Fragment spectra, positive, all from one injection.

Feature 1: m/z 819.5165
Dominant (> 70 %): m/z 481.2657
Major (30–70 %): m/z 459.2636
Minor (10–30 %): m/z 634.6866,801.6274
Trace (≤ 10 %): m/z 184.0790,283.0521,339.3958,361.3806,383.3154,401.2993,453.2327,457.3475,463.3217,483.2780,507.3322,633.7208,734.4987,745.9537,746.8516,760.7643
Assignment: Best ion formula, uncertain: C44H77NaO10P+. A better scan would help confirm this. Retention time: 43.1 min.

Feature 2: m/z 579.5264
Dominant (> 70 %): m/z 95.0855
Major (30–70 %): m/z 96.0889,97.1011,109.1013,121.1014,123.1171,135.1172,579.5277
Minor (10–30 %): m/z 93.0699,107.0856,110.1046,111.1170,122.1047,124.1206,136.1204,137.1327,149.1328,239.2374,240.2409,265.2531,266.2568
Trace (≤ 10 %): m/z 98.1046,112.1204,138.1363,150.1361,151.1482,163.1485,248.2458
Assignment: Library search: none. Formula: undetermined. Low-mass fragments fit 163.1485 C12H19+, 151.1482 C11H19+, 149.1328 C11H17+, 137.1327 C10H17+, 135.1172 C10H15+, 123.1171 C9H15+, 121.1014 C9H13+, 111.1170 C8H15+, 109.1013 C8H13+, 107.0856 C8H11+, 97.1011 C7H13+, 95.0855 C7H11+, 93.0699 C7H9+. Retention time: 56.3 min.

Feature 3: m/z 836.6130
Dominant (> 70 %): m/z 146.9821,184.0738
Minor (10–30 %): m/z 631.5662,653.5430
Trace (≤ 10 %): m/z 95.0854,97.1012,98.9839,109.1012,121.1013,123.1172,125.0001,135.1172,149.1332,185.0773,207.9981,293.2841,467.2561,493.2690,652.6021
Assignment: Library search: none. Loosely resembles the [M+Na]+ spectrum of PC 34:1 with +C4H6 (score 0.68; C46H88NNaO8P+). Formula: undetermined. Low-mass fragments fit 95.0854 C7H11+. Retention time: 60.3 min.

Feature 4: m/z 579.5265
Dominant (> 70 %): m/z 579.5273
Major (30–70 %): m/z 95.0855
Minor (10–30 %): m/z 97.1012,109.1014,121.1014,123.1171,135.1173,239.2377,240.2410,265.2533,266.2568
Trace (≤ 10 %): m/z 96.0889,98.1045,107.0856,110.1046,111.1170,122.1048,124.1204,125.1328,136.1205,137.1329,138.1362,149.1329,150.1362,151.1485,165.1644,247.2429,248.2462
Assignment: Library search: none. Formula: undetermined. Low-mass fragments fit 165.1644 C12H21+, 151.1485 C11H19+, 149.1329 C11H17+, 137.1329 C10H17+, 135.1173 C10H15+, 125.1328 C9H17+, 123.1171 C9H15+, 121.1014 C9H13+, 111.1170 C8H15+, 109.1014 C8H13+, 107.0856 C8H11+, 97.1012 C7H13+, 95.0855 C7H11+. Retention time: 61.5 min.

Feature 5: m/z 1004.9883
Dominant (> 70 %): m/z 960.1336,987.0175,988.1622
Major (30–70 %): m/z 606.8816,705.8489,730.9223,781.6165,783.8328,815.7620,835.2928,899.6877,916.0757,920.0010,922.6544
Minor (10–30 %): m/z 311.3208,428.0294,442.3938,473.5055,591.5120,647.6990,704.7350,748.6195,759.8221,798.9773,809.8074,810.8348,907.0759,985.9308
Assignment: Best ion formula, uncertain: C65H128NO5+. What was isolated is the M+2 isotope of that ion. Retention time: 75.3 min.

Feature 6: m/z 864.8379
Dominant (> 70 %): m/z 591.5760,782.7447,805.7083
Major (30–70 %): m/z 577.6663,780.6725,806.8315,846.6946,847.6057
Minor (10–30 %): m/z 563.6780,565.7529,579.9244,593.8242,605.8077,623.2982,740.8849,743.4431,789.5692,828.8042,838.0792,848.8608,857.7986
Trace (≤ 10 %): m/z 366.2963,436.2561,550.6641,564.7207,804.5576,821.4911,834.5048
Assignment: Best ion formula, uncertain: C55H110NO5+. Retention time: 77.5 min.

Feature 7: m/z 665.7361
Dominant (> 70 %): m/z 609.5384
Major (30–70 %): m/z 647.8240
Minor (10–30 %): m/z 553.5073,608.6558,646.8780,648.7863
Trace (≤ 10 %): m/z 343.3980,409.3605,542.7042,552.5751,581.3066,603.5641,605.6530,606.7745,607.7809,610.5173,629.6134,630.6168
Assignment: Likely inorganic or metal-containing ion. Estimated probability 0.65. Retention time: 77.5 min.

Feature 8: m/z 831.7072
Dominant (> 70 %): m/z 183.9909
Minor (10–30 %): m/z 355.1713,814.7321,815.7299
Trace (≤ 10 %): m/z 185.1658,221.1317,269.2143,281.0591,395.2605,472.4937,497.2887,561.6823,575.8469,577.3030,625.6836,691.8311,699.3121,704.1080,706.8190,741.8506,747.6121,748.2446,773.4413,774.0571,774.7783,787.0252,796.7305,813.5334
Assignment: Best ion formula, uncertain: C48H97NO7P+. What was isolated is the M+1 isotope of that ion. Retention time: 79.5 min.

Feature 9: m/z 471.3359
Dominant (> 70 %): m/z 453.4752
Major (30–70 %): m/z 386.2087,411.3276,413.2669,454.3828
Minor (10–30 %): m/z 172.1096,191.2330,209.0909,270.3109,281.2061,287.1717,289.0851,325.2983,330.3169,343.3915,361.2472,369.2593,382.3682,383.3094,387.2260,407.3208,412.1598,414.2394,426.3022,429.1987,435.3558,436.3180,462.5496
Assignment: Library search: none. Formula: undetermined. Neutral losses: CH2O2 + H2O to 407.3208, C2H8NO4P to 330.3169. Retention time: 83.0 min.

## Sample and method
Species: Homo sapiens
Instrument: LTQ Orbitrap Velos
Run details: method: lipidomics, positive mode; treatment: icMERS-CoV infection; time: 0 hours; material: Calu-3 2B4 cells
Title: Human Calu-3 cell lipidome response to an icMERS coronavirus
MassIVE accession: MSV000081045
